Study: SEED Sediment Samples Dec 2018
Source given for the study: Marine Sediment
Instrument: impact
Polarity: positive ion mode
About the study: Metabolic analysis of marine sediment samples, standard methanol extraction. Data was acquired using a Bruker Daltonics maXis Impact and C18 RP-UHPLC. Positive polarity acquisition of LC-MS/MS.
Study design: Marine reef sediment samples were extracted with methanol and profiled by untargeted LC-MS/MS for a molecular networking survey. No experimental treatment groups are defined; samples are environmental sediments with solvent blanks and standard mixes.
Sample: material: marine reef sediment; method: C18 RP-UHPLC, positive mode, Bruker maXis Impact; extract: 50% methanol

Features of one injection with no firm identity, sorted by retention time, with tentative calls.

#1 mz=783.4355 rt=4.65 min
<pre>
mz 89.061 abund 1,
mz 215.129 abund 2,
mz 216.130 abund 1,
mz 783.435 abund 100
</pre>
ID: Composition C35H68NaO17+; not identified further. This ion alone may not settle the call.

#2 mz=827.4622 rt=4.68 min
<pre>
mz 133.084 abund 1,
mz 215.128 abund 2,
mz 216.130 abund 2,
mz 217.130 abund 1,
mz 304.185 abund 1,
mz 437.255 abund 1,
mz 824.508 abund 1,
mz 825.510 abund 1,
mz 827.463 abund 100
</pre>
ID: Ion formula probably C37H72NaO18+. This ion alone may not settle the call.

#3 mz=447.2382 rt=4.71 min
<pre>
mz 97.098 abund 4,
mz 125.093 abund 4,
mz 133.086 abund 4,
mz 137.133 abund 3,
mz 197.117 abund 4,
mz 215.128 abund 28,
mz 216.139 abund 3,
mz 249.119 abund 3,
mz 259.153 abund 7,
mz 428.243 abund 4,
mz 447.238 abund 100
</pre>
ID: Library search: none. No confident formula. By mass alone: 137.133 C10H17+, 133.086 C6H13O3+.

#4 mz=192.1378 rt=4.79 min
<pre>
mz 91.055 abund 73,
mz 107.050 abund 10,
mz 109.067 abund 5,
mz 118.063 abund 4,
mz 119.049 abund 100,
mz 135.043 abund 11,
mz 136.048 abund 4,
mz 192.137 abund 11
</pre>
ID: Ion formula probably C12H18NO+. Likely class: Benzene and substituted derivatives. A better scan would help confirm this. (p = 0.86).
Annotated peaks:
- m/z 91.055 C7H7+
- m/z 119.049 C8H7O+ loss of C4H11N
- m/z 192.137 C12H18NO+ precursor

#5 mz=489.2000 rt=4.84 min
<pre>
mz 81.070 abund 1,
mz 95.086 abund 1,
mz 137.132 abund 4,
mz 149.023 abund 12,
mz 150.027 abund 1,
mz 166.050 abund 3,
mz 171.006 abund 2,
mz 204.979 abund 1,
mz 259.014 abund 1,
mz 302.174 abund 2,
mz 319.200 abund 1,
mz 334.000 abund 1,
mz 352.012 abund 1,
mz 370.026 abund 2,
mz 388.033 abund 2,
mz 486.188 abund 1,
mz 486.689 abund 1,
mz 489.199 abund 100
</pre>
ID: Likely formula C26H30N2O6 ([M+Na]+, ion C26H30N2NaO6+). This ion alone may not settle the call. (p = 0.87).
Annotated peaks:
- m/z 81.070 C6H9+
- m/z 95.086 C7H11+
- m/z 137.132 C10H17+
- m/z 149.023 C8H5O3+
- m/z 166.050 C8H8NO3+
- m/z 302.174 C18H24NO3+
- m/z 489.199 C26H30N2NaO6+ precursor

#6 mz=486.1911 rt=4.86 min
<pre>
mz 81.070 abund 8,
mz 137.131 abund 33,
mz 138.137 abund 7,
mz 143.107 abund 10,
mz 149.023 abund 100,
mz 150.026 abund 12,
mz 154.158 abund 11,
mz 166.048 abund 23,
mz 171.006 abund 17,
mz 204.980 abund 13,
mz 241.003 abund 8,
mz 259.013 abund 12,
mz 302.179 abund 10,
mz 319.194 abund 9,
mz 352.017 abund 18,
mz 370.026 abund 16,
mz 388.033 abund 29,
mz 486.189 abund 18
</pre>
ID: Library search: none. No confident formula. By mass alone: 154.158 C10H20N+, 81.070 C6H9+.

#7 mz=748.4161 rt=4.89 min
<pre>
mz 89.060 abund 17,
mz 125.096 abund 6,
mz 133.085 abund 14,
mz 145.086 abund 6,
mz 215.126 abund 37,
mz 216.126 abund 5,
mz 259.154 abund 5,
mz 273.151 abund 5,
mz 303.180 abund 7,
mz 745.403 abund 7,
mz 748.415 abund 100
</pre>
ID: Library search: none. No confident formula. By mass alone: 145.086 C7H13O3+, 125.096 C8H13O+.

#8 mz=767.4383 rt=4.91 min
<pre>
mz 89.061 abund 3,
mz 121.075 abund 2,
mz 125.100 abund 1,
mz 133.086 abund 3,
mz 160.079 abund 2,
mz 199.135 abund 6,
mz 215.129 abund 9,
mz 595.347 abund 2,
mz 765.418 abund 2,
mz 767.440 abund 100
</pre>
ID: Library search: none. No confident formula. By mass alone: 133.086 C6H13O3+, 121.075 C7H9N2+. Commonly read as 133.086 (polyethylene glycol unit), though other structures fit.

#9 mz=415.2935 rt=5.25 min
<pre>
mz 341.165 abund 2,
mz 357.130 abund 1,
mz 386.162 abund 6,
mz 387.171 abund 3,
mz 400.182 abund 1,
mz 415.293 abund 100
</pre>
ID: Composition C23H40N2NaO3+; not identified further. This ion alone may not settle the call.

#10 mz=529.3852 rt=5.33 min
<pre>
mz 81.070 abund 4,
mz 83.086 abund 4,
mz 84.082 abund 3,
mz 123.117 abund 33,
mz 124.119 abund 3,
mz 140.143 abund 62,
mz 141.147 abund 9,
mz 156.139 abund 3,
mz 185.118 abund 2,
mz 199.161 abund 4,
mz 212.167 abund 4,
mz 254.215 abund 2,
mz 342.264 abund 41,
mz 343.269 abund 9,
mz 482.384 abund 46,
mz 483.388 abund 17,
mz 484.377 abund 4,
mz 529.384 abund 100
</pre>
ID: Ion formula probably C28H53N2O7+. (p = 0.58).
Annotated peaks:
- m/z 81.070 C6H9+
- m/z 83.086 C6H11+
- m/z 123.117 C9H15+
- m/z 140.143 C9H18N+
- m/z 156.139 C9H18NO+
- m/z 342.264 C19H36NO4+
- m/z 529.384 C28H53N2O7+ precursor

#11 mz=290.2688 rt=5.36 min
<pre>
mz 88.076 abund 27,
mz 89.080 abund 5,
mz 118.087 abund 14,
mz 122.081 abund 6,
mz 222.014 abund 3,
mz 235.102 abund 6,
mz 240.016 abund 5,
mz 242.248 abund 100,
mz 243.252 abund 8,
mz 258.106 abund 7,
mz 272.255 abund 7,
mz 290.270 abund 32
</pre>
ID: Ion formula probably C16H36NO3+. (p = 0.50).
Chance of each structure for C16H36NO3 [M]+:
- dodecyl-hydroxy-bis(2-hydroxyethyl)azanium, CCCCCCCCCCCC[N+](O)(CCO)CCO, p=43%
- something else, p=57%
Annotated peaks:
- m/z 88.076 C4H10NO+
- m/z 118.087 C5H12NO2+
- m/z 122.081 C4H12NO3+
- m/z 242.248 C15H32NO+ loss of CH4O2
- m/z 290.270 C16H36NO3+ precursor

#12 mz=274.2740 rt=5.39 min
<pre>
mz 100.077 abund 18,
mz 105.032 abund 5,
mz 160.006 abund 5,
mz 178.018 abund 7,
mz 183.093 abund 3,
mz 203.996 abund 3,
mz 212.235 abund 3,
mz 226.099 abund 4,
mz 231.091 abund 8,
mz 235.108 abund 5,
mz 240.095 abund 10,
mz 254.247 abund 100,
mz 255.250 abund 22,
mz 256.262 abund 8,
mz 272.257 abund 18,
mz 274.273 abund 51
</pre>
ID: Composition C16H36NO2+; not identified further. A better scan would help confirm this.

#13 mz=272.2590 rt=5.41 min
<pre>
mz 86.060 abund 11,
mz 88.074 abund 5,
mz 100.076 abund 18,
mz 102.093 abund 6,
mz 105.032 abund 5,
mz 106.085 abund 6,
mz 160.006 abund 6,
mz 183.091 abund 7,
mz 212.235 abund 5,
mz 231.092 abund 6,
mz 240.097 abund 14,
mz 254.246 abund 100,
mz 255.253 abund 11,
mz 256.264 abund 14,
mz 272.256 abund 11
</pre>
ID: Ion formula probably C16H34NO2+. A better scan would help confirm this.

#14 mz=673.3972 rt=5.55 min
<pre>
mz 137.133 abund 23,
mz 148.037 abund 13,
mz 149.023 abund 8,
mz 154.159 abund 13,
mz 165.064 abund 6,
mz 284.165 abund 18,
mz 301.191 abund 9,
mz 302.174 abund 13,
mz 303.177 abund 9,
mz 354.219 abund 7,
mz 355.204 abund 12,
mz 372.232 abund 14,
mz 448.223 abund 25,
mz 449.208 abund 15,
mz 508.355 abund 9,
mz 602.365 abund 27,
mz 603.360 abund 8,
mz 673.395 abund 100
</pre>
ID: Ion formula probably C39H53N4O6+. (p = 0.64).
Annotated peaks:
- m/z 137.133 C10H17+
- m/z 148.037 C6H4N4O+•
- m/z 149.023 C8H5O3+
- m/z 154.159 C10H20N+
- m/z 284.165 C18H22NO2+
- m/z 301.191 C18H25N2O2+
- m/z 302.174 C18H24NO3+
- m/z 354.219 C23H30O3+•
- m/z 372.232 C26H30NO+
- m/z 448.223 C26H30N3O4+
- m/z 449.208 C26H29N2O5+
- m/z 673.395 C39H53N4O6+ precursor

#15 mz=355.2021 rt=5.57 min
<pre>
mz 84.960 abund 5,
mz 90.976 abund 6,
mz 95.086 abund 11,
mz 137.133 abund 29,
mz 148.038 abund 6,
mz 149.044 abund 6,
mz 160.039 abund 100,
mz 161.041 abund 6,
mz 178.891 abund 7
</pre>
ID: Ion formula probably C21H27N2O3+. A better scan would help confirm this. (p = 0.84).
Annotated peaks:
- m/z 95.086 C7H11+
- m/z 137.133 C10H17+
- m/z 160.039 C9H6NO2+

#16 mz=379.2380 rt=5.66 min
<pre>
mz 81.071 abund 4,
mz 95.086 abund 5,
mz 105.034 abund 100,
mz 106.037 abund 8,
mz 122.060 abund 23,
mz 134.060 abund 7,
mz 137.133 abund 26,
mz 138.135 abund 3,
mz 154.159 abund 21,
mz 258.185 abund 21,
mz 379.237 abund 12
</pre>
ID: Tentatively N-[(5-benzamido-1,3,3-trimethylcyclohexyl)methyl]benzamide, CC1(C)CC(NC(=O)c2ccccc2)CC(C)(CNC(=O)c2ccccc2)C1 (C24H30N2O2, [M+H]+). Likely class: Benzene and substituted derivatives. (p = 0.65).
Chance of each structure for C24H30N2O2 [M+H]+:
- N-[(5-benzamido-1,3,3-trimethylcyclohexyl)methyl]benzamide, CC1(C)CC(NC(=O)c2ccccc2)CC(C)(CNC(=O)c2ccccc2)C1, p=65%
- N-[4-(2-benzamidopropan-2-yl)-1-methylcyclohexyl]benzamide, CC1(NC(=O)c2ccccc2)CCC(C(C)(C)NC(=O)c2ccccc2)CC1, p=4%
- something else, p=31%
Annotated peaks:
- m/z 95.086 C7H11+
- m/z 105.034 C7H5O+
- m/z 122.060 C7H8NO+
- m/z 134.060 C8H8NO+
- m/z 137.133 C10H17+
- m/z 154.159 C10H20N+
- m/z 258.185 C17H24NO+
- m/z 379.237 C24H31N2O2+ precursor

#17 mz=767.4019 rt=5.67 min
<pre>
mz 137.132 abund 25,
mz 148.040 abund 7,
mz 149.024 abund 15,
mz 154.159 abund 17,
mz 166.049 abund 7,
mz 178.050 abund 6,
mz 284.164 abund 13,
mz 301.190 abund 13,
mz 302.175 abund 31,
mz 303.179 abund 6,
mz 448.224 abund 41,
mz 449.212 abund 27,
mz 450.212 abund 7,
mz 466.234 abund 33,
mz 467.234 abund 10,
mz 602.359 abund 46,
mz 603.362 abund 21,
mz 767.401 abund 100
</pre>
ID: Likely formula C44H54N4O8 ([M+H]+, ion C44H55N4O8+). (p = 0.81).
Annotated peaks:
- m/z 137.132 C10H17+
- m/z 149.024 C8H5O3+
- m/z 154.159 C10H20N+
- m/z 166.049 C8H8NO3+
- m/z 178.050 C9H8NO3+
- m/z 284.164 C18H22NO2+
- m/z 301.190 C18H25N2O2+
- m/z 302.175 C18H24NO3+
- m/z 449.212 C31H29O3+
- m/z 450.212 C23H32NO8+
- m/z 466.234 C26H32N3O5+
- m/z 602.359 C36H48N3O5+
- m/z 767.401 C44H55N4O8+ precursor

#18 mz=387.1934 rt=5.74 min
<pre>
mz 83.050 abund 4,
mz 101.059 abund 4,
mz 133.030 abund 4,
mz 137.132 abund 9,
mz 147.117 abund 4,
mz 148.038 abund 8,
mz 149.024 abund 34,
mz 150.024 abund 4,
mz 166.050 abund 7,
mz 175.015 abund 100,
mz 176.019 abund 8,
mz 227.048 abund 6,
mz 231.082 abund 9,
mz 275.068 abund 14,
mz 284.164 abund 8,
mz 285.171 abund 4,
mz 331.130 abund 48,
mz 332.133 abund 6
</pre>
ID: Ion formula probably C19H32O6P+. (p = 0.66).
Chance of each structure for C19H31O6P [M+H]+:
- CC(C)(C)c1ccc(OP2(=O)OCC(CO)(CO)CO2)c(C(C)(C)C)c1 (in silico), p=18%
- something else, p=82%
Annotated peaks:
- m/z 137.132 C10H17+
- m/z 147.117 C11H15+
- m/z 149.024 C8H5O3+
- m/z 175.015 C6H8O4P+
- m/z 275.068 C11H16O6P+
- m/z 331.130 C15H24O6P+ loss of C4H8

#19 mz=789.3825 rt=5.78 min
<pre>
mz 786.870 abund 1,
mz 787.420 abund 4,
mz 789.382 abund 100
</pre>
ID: Ion formula probably C44H54N4NaO8+. This ion alone may not settle the call.

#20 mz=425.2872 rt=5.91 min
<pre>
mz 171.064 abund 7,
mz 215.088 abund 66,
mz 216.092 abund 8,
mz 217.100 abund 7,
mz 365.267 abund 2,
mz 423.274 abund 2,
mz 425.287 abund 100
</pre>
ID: Likely formula C22H42O6 ([M+Na]+, ion C22H42NaO6+). (p = 0.76).
Annotated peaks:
- m/z 215.088 C8H16NaO5+
- m/z 425.287 C22H42NaO6+ precursor

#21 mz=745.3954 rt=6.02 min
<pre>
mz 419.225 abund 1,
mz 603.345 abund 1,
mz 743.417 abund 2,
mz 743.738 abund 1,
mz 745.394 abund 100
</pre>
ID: Ion formula probably C43H54N4NaO6+. This ion alone may not settle the call.

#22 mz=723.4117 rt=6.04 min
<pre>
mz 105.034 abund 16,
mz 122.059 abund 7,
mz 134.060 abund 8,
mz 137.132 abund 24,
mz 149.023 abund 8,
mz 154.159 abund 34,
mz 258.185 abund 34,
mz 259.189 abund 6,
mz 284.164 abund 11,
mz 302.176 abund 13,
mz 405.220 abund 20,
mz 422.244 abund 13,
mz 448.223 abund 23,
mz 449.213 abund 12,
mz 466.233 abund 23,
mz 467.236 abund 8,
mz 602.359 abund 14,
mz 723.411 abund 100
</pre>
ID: Likely formula C43H54N4O6 ([M+H]+, ion C43H55N4O6+). (p = 0.80).
Annotated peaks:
- m/z 105.034 C7H5O+
- m/z 122.059 C7H8NO+
- m/z 134.060 C8H8NO+
- m/z 137.132 C10H17+
- m/z 149.023 C8H5O3+
- m/z 154.159 C10H20N+
- m/z 258.185 C17H24NO+
- m/z 284.164 C18H22NO2+
- m/z 405.220 C30H29O+
- m/z 422.244 C25H32N3O3+
- m/z 448.223 C26H30N3O4+
- m/z 466.233 C26H32N3O5+
- m/z 602.359 C36H48N3O5+

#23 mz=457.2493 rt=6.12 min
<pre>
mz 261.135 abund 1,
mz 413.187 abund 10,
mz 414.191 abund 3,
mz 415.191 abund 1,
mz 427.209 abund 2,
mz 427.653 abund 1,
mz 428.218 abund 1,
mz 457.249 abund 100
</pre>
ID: Composition C29H33N2O3+; not identified further. A better scan would help confirm this. (p = 0.95).
Annotated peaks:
- m/z 413.187 C26H25N2O3+ loss of C3H8
- m/z 457.249 C29H33N2O3+ precursor

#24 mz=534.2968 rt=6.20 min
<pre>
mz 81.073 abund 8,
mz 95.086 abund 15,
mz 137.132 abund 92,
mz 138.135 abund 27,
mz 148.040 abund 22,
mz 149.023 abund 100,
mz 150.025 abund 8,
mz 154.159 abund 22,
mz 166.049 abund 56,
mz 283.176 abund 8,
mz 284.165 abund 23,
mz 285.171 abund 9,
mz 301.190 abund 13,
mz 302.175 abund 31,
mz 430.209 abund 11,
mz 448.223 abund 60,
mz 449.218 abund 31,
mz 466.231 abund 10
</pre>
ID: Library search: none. No confident formula. By mass alone: 154.159 C10H20N+, 137.132 C10H17+.

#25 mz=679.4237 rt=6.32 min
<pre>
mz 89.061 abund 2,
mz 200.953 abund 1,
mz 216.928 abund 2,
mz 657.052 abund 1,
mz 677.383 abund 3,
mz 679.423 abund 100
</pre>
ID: Ion formula probably C42H55N4O4+. A better scan would help confirm this.
